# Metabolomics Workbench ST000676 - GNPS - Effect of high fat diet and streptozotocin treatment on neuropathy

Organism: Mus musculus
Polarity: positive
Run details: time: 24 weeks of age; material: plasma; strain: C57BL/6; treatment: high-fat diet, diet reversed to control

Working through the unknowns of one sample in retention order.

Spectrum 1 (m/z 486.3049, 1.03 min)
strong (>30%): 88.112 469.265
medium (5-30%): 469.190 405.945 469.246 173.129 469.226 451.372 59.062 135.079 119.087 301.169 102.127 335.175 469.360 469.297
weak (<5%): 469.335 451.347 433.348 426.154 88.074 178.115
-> By mass alone: 102.127 C6H16N+, 88.112 C5H14N+. No confident formula. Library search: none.

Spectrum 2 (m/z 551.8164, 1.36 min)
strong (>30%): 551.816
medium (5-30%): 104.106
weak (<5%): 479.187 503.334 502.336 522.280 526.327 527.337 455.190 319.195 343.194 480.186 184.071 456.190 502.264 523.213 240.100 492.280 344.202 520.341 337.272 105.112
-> By mass alone: 104.106 C5H14NO+. No confident formula. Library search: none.

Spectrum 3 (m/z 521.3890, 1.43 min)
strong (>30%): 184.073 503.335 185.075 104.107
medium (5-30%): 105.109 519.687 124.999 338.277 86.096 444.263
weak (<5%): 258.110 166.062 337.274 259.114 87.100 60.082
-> By mass alone: 104.107 C5H14NO+, 86.096 C5H12N+. No confident formula. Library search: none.
